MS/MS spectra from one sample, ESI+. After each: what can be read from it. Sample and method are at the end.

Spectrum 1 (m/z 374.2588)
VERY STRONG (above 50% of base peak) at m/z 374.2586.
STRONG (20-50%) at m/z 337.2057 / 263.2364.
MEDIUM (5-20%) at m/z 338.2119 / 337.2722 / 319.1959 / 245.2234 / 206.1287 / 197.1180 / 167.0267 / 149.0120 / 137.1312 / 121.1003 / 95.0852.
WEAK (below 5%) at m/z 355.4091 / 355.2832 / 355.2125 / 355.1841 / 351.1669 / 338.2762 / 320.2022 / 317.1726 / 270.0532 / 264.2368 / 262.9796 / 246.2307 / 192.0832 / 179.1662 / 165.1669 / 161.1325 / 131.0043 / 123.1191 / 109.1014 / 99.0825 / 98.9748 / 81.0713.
Low-mass fragments fit 161.1325 C12H17+, 109.1014 C8H13+. It comes off at 9.6 min.

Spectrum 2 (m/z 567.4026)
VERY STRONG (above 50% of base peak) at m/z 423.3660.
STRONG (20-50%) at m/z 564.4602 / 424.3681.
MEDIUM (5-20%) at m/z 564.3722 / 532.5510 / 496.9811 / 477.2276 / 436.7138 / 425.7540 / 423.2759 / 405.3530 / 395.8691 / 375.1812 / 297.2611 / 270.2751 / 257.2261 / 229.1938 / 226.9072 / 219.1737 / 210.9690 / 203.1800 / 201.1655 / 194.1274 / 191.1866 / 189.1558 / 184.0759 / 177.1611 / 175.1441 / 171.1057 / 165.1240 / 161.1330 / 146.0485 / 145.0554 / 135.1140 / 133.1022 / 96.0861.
Tentative composition C36H55O5+. A better scan would help confirm this. It comes off at 9.8 min.

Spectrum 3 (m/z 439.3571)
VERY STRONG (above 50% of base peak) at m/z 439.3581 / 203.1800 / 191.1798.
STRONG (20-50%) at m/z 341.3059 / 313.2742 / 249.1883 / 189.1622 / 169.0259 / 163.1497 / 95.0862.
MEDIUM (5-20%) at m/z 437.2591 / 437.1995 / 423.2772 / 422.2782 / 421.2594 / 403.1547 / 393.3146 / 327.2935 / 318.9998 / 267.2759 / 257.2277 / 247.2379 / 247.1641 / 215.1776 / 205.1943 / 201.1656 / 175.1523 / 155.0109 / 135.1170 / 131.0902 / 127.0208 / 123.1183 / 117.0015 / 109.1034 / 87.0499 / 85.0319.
Composition C30H47O2+; not identified further. It comes off at 9.9 min.

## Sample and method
Organism: Mus musculus
MS platform: Bruker impact HD (Q-TOF)
Study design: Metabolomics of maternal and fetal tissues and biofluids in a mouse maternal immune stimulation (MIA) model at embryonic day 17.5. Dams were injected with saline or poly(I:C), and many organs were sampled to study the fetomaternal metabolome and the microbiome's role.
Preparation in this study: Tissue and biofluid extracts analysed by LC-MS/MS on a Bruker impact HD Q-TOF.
Sample metadata: material: colon; time: embryonic day 17.5; treatment: saline (vehicle control)
Project: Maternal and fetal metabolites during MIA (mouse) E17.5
